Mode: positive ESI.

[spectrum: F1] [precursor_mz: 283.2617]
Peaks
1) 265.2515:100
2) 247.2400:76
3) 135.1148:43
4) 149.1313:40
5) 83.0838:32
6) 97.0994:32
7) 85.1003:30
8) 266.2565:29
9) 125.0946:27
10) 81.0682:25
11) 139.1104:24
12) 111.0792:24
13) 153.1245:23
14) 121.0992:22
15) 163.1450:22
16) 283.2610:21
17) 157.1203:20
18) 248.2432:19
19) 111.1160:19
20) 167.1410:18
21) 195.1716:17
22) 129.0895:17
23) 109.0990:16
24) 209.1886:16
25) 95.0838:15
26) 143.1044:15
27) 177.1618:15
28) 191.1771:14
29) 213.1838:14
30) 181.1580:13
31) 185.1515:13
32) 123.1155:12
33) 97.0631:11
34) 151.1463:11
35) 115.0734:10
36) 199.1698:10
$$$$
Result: The ion is C18H35O2+. A better scan would help confirm this. Some main peaks are unassigned, so the spectrum may be mixed. RT 6.5 min.

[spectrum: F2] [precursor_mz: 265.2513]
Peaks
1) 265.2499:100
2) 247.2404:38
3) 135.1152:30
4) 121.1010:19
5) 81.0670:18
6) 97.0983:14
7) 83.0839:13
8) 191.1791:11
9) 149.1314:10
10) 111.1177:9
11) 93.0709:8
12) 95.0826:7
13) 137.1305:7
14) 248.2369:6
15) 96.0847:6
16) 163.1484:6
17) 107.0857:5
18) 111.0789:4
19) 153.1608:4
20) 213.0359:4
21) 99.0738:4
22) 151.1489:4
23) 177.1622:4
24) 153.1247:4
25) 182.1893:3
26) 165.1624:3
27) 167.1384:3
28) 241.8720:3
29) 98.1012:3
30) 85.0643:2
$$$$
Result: Mass differences fit H2O to 247.2404. Low-mass fragments fit 163.1484 C12H19+, 149.1314 C11H17+, 121.1010 C9H13+, 107.0857 C8H11+. RT 6.5 min.

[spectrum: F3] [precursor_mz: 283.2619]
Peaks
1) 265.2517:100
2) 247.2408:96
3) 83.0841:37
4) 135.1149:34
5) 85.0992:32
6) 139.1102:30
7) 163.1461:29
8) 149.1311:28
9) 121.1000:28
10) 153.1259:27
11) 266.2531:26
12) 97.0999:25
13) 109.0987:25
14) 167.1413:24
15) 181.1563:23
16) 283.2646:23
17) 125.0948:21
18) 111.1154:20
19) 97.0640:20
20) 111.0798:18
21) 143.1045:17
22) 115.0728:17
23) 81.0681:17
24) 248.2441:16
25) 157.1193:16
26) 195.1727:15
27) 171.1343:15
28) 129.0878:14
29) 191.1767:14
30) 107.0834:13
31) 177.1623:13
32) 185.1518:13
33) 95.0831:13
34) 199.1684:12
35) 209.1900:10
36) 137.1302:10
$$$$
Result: The ion is C18H35O2+. A better scan would help confirm this. RT 6.5 min.

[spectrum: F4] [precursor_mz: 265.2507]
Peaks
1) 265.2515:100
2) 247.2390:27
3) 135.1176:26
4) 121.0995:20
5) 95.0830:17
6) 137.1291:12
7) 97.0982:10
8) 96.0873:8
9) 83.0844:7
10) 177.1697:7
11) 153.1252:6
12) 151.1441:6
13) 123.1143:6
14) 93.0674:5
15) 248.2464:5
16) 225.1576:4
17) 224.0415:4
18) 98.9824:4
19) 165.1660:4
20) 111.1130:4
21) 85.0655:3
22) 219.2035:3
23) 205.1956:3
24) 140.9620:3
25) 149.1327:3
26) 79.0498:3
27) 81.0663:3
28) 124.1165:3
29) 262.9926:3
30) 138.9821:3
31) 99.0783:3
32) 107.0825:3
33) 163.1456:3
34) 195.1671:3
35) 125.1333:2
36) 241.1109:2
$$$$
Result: The ion is C18H33O+. A better scan would help confirm this. RT 6.5 min.

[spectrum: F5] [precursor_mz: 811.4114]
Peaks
1) 811.4105:100 precursor
2) 809.4317:24
3) 751.3921:20 C39H59O14+ (loss of H5NaO2)
4) 511.3032:13 C29H44NaO6+
5) 571.3279:10 C26H51O13+
6) 631.3452:10 C33H52NaO10+
7) 691.3619:9 C35H56NaO12+
8) 752.3967:9
9) 689.3877:6
10) 808.4278:6
11) 807.4852:5
12) 749.4037:5 C38H62NaO13+ (loss of CH2O3)
13) 512.3056:5
14) 177.1088:4
15) 632.3568:4
16) 753.3783:4
17) 807.4234:4
18) 809.5257:4
19) 451.2745:4
20) 509.3226:3 C30H46NaO5+
21) 309.2577:3 C23H33+
22) 629.3619:3 C34H54NaO9+
23) 211.1472:3 C16H19+
24) 147.1179:3
25) 692.3644:3
26) 199.1431:3
27) 569.3465:3 C32H50NaO7+
28) 572.3207:3 C29H48O11+•
29) 169.1039:3
30) 808.5301:3
31) 693.3801:3
32) 105.0690:2 C8H9+
33) 145.1026:2
34) 452.2867:2
35) 453.2862:2 C25H41O7+
36) 570.3707:2
$$$$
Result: Best ion formula, uncertain: C39H64NaO16+. A better scan would help confirm this. Confidence 0.81. RT 6.5 min.

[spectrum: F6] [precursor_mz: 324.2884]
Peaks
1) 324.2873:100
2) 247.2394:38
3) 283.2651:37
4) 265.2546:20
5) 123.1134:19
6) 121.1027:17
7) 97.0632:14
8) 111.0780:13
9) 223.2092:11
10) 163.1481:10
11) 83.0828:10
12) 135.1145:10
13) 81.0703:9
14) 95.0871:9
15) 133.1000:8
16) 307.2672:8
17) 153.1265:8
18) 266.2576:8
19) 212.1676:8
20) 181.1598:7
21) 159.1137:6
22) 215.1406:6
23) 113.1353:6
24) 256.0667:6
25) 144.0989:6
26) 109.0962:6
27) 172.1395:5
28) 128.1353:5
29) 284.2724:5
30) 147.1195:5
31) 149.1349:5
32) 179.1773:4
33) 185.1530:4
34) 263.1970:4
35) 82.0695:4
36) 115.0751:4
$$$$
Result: The ion is C20H38NO2+. A better scan would help confirm this. RT 6.5 min.

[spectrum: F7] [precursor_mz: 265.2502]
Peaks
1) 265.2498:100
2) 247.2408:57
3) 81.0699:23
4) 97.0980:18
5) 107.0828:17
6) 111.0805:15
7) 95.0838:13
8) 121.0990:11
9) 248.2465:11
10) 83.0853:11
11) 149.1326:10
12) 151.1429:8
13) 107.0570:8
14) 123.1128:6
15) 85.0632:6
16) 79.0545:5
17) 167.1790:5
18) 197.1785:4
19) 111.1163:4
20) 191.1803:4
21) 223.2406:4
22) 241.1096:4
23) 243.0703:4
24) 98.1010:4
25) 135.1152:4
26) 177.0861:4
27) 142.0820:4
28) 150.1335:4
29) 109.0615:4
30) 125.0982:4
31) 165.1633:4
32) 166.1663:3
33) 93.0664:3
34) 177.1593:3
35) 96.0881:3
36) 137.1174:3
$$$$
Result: Low-mass fragments fit 167.1790 C12H23+, 165.1633 C12H21+, 111.1163 C8H15+. RT 6.5 min.

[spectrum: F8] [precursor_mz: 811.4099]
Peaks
1) 811.4101:100 precursor
2) 751.3883:28
3) 809.4277:25
4) 691.3633:17
5) 752.3960:8
6) 511.3033:7 C29H44NaO6+
7) 631.3493:7 C28H55O15+
8) 807.4104:7
9) 692.3703:7 C35H57NaO12+•
10) 571.3337:6 C26H51O13+
11) 239.1781:5
12) 753.3969:5 C37H62NaO14+ (loss of C2H2O2)
13) 451.2863:5 C22H43O9+
14) 809.5388:4
15) 808.4134:4
16) 512.2971:4
17) 87.0431:4 C4H7O2+
18) 452.2838:4
19) 807.9802:4
20) 632.3474:4
21) 309.2554:3
22) 749.4266:3
23) 133.1012:3 C10H13+
24) 187.1485:3 C14H19+
25) 429.2968:3
26) 808.4699:3
27) 629.3591:3
28) 509.3213:3 C30H46NaO5+
29) 750.4177:3 C38H63NaO13+•
30) 689.3798:3
31) 141.0677:3
32) 93.0678:2
33) 144.0736:2
34) 751.3198:2
35) 117.0678:2
36) 142.0251:2
$$$$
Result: Best ion formula, uncertain: C39H64NaO16+. A better scan would help confirm this. Confidence 0.81. RT 6.5 min.

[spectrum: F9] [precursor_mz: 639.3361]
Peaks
1) 639.3359:100 precursor
2) 579.3166:34 C31H47O10+ (loss of H5NaO2)
3) 637.3564:23
4) 519.2922:18
5) 580.3177:14
6) 459.2653:13
7) 577.3342:13 C30H50NaO9+ (loss of CH2O3)
8) 399.2502:7 C23H36NaO4+
9) 257.2226:6
10) 517.3063:6
11) 133.0833:6
12) 357.2332:5
13) 460.2686:4
14) 339.2256:4
15) 119.0853:4 C9H11+
16) 135.1147:4
17) 187.1461:4
18) 121.1007:4 C9H13+
19) 89.0586:4 C4H9O2+
20) 579.2590:3
21) 581.3223:3
22) 87.0419:3
23) 81.0687:3 C6H9+
24) 636.3821:3
25) 159.1135:3
26) 635.9079:3
27) 317.2450:3
28) 155.0906:3
29) 247.2016:3 C15H28NaO+
30) 171.0609:2
31) 457.2905:2 C26H42NaO5+
32) 91.0533:2 C7H7+
33) 282.1934:2
34) 590.1401:2
35) 131.0715:2
36) 123.0734:2
$$$$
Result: Best ion formula, uncertain: C31H52NaO12+. A better scan would help confirm this. Confidence 0.79. RT 6.5 min.

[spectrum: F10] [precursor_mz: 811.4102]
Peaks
1) 811.4100:100 precursor
2) 809.4318:24
3) 751.3880:17
4) 752.3925:7
5) 631.3463:7 C33H52NaO10+
6) 571.3247:6 C31H48NaO8+
7) 691.3695:5 C37H55O12+
8) 511.3047:5 C29H44NaO6+
9) 749.4088:5 C38H62NaO13+ (loss of CH2O3)
10) 807.4855:5
11) 689.3876:4
12) 750.4095:3
13) 133.0845:3
14) 572.3310:3
15) 692.3783:3 C37H56O12+•
16) 807.9878:3
17) 809.5200:3
18) 632.3480:3
19) 213.1606:2
20) 145.0974:2
21) 753.3922:2
22) 309.2591:2
23) 569.3395:2
24) 239.1754:2
25) 449.3056:2
26) 89.0615:2
27) 808.4189:2
28) 173.1312:2 C13H17+
29) 451.2794:2 C27H40NaO4+
30) 808.5394:2
31) 247.2012:2 C15H28NaO+
32) 808.5098:2
33) 629.3698:2
34) 87.0425:2
35) 452.2844:2
36) 747.3943:1 C38H60NaO13+ (loss of CH2O2 + H2O)
$$$$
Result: Best ion formula, uncertain: C39H64NaO16+. A better scan would help confirm this. Confidence 0.77. RT 6.5 min.

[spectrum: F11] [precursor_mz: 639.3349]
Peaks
1) 639.3356:100 precursor
2) 637.3575:14
3) 579.3114:13 C29H48NaO10+ (loss of C2H4O2)
4) 519.2885:6 C27H44NaO8+
5) 580.3178:6 C29H49NaO10+•
6) 399.2546:5
7) 133.0876:4
8) 459.2748:4
9) 517.3087:3
10) 460.2790:3 C25H41NaO6+•
11) 520.2976:3 C27H45NaO8+•
12) 201.1627:3 C15H21+
13) 577.3426:3
14) 257.2231:3
15) 457.2890:2 C26H42NaO5+
16) 159.1153:2
17) 89.0564:2
18) 173.1297:2
19) 175.1458:2
20) 339.2193:2
21) 636.4527:2
22) 275.2390:2
23) 147.1176:1
24) 521.2961:1 C25H45O11+
25) 144.0761:1
26) 177.1624:1 C13H21+
27) 283.2454:1
28) 318.2506:1
29) 87.0435:1 C4H7O2+
30) 149.1292:1
31) 147.0774:1 C8H12NaO+
32) 400.2569:1
33) 145.1025:1
34) 578.3444:1
35) 636.3881:1
36) 232.1273:1
$$$$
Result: Best ion formula, uncertain: C31H52NaO12+. A better scan would help confirm this. Confidence 0.81. RT 6.6 min.

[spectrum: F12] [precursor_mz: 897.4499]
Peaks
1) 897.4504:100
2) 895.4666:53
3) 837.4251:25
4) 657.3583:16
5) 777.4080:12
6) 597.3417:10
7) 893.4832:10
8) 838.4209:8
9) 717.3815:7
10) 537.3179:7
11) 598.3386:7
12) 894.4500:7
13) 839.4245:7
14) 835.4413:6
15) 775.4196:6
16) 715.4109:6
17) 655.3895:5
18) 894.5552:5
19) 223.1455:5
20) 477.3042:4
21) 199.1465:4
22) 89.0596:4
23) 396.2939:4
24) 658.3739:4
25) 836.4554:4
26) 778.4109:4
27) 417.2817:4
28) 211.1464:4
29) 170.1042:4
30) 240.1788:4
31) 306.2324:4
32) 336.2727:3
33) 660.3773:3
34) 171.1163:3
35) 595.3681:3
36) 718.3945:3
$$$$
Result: Mass differences fit C2H4O2 to 837.4251, C6H12O6 to 717.3815. Low-mass fragments fit 171.1163 C13H15+, 89.0596 C4H9O2+. RT 6.6 min.

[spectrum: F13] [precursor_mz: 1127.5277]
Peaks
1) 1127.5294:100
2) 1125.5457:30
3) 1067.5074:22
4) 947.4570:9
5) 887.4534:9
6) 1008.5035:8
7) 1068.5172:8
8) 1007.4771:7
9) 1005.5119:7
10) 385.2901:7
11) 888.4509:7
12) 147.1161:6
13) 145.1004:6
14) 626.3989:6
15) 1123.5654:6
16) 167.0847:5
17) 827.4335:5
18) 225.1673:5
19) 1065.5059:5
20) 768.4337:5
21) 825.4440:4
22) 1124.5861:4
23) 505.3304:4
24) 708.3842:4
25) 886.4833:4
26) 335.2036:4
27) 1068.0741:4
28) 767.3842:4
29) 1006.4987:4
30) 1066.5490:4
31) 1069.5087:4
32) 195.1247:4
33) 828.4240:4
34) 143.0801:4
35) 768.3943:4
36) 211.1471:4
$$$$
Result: Mass differences fit C2H4O2 to 1067.5074. Low-mass fragments fit 147.1161 C11H15+, 145.1004 C11H13+. RT 6.6 min.

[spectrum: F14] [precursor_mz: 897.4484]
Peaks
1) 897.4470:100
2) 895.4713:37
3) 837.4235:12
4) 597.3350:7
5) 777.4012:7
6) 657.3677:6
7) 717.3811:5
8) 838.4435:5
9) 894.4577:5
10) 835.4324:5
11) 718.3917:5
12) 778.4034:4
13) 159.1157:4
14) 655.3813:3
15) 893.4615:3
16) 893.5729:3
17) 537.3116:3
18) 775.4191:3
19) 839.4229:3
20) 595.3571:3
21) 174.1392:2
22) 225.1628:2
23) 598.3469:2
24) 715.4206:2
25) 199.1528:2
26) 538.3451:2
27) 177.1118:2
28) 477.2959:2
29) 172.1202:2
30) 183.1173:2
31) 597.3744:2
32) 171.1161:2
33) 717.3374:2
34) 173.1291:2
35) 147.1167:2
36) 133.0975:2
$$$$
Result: Best ion formula, uncertain: C43H70NaO18+. A better scan would help confirm this. RT 6.6 min.

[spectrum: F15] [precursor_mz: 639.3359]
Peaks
1) 639.3342:100 precursor
2) 579.3140:31
3) 637.3506:16
4) 519.2913:15
5) 580.3215:9
6) 257.2227:9
7) 89.0579:9
8) 460.2755:7 C25H41NaO6+•
9) 520.2994:7
10) 147.1151:6
11) 173.1284:6
12) 577.3298:6 C30H50NaO9+ (loss of CH2O3)
13) 133.0838:6
14) 131.0840:5
15) 459.2736:5 C25H40NaO6+
16) 517.3217:4 C23H49O12+
17) 399.2609:4
18) 339.2181:4 C19H31O5+
19) 187.1443:3
20) 457.2928:3
21) 177.1125:3 C8H17O4+
22) 400.2596:3
23) 518.3247:3
24) 123.1160:3 C9H15+
25) 81.0697:2 C6H9+
26) 135.1122:2
27) 577.2889:2
28) 149.1312:2 C11H17+
29) 159.1203:2
30) 317.2467:2 C21H33O2+
31) 578.3229:2
32) 201.1642:2 C15H21+
33) 563.0288:2
34) 149.0963:2 C10H13O+
35) 636.3853:2
36) 514.9691:2
$$$$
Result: Best ion formula, uncertain: C31H52NaO12+. A better scan would help confirm this. Confidence 0.78. RT 6.6 min.

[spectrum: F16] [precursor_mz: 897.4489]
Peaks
1) 897.4479:100 precursor
2) 895.4676:28
3) 837.4232:14 C41H66NaO16+ (loss of C2H4O2)
4) 657.3600:11 C35H54NaO10+
5) 597.3424:7
6) 717.3787:6 C37H58NaO12+
7) 838.4278:6
8) 777.3986:5 C39H62NaO14+
9) 477.2935:5 C29H42NaO4+
10) 894.4990:5
11) 893.4697:5
12) 778.4020:4
13) 893.5699:4
14) 835.4428:4 C42H68NaO15+ (loss of CH2O3)
15) 537.3196:3 C31H46NaO6+
16) 839.4255:3
17) 836.4455:2
18) 658.3703:2
19) 455.3201:2 C22H47O9+
20) 117.0713:2
21) 718.3923:2
22) 87.0447:2 C4H7O2+
23) 225.1615:2
24) 595.3654:2
25) 776.4234:2
26) 837.3411:2
27) 895.5836:2
28) 159.1146:2
29) 655.3853:2
30) 119.0835:2
31) 129.0692:2 C10H9+
32) 131.0862:2 C10H11+
33) 775.4286:2
34) 89.0584:2
35) 831.5599:1
36) 893.2519:1
$$$$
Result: Best ion formula, uncertain: C43H70NaO18+. A better scan would help confirm this. Confidence 0.71. RT 6.6 min.

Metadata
Source: Homo sapiens
MS platform: maXis
Study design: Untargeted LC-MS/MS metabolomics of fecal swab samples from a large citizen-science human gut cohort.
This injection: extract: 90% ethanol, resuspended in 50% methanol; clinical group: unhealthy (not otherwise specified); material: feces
Project: AmericanGut3K dataset
Tags: Fecal
Accession: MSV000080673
